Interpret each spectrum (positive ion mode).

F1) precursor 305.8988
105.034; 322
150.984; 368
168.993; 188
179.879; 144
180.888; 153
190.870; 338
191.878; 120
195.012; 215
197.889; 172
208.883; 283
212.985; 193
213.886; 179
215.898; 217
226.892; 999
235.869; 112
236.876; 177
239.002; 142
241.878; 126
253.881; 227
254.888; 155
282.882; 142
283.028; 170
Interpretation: Reads as inorganic or metal-containing ion. This scan alone may not settle the call. Retention time: 12.4 min.

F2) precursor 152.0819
81.063; 72
83.062; 203 C4H7N2+ (loss of C3H3NO)
92.047; 130
96.070; 121
106.065; 114
107.062; 78 C6H7N2+ (loss of CH3NO)
107.073; 82
108.078; 89
109.076; 273 C6H9N2+ (loss of HNCO)
110.072; 999 C5H8N3+ (loss of C2H2O)
111.091; 98
121.077; 139
122.085; 309
123.090; 130
124.086; 553 C6H10N3+ (loss of CO)
125.107; 195
133.075; 119
134.074; 110
135.092; 168
136.098; 204
149.075; 94
150.100; 98
Interpretation: Likely formula C7H9N3O ([M+H]+, ion C7H10N3O+). Retention time: 12.1 min.
Structure candidates for C7H11N3O2 [M+H-H2O]+, most likely first: 1-Methyl-L-histidine, Cn1cnc(CC(N)C(=O)O)c1, p=0.17 | none of these, p=0.83

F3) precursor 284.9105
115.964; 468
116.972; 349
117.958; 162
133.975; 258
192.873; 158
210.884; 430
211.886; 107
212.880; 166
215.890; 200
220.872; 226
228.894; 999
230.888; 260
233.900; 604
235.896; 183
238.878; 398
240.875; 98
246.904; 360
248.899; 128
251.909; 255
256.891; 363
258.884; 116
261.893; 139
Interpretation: Reads as inorganic or metal-containing ion. Retention time: 11.5 min.

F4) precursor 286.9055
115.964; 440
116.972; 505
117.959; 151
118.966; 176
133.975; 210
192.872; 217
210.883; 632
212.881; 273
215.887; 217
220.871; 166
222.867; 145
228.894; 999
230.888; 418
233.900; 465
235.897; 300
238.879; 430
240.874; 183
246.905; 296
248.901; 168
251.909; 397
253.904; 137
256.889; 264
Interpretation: Reads as inorganic or metal-containing ion. Retention time: 11.9 min.

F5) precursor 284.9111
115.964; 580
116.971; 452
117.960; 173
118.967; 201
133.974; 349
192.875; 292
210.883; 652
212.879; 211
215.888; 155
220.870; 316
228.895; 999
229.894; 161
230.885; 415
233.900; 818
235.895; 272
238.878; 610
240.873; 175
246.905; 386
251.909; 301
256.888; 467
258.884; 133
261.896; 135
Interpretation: Reads as inorganic or metal-containing ion. Retention time: 12.0 min.

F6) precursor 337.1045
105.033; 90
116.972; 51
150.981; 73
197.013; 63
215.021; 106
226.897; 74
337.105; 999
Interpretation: Ion formula probably C18H18NaO5+. This scan alone may not settle the call. Retention time: 12.3 min.

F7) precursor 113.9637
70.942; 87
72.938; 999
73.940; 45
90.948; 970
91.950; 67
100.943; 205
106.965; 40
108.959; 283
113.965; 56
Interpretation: Reads as inorganic or metal-containing ion. Retention time: 12.4 min.

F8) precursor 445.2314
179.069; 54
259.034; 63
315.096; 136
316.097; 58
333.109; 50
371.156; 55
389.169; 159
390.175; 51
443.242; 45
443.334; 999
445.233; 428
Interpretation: Ion formula probably C20H39NaO7P+. Much of the strong signal is not assigned to this ion. Retention time: 11.5 min.

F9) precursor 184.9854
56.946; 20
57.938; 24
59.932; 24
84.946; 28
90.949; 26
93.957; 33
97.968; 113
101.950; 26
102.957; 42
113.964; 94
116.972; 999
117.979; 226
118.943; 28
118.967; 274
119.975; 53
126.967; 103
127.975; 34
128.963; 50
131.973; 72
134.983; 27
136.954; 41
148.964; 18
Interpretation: Reads as inorganic or metal-containing ion. Retention time: 12.2 min.

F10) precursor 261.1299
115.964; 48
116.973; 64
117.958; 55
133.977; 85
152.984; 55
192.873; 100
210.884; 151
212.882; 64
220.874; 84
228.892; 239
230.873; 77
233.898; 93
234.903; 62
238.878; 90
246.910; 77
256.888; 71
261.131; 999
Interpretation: Reads as inorganic or metal-containing ion. Retention time: 12.0 min.

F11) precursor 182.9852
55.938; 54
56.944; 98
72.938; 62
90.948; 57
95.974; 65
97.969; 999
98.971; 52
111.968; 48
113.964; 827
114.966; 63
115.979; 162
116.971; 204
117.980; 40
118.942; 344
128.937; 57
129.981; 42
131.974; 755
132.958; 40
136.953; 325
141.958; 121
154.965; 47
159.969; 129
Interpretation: Reads as inorganic or metal-containing ion. Retention time: 12.4 min.

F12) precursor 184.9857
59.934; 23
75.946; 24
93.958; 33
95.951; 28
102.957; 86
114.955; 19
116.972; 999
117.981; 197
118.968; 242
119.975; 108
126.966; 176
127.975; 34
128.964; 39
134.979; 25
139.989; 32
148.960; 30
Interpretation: Reads as inorganic or metal-containing ion. Retention time: 11.6 min.

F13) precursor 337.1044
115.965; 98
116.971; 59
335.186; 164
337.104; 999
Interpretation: Ion formula probably C27H13+. May be an in-source fragment. Retention time: 11.8 min.

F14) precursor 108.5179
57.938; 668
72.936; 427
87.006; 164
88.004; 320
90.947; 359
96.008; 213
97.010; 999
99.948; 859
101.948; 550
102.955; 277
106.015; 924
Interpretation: Reads as inorganic or metal-containing ion. This scan alone may not settle the call. Retention time: 12.2 min.

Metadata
Instrument: maXis
Run type: blank
Method: C18 RP-UPLC maXis Impact positive mode
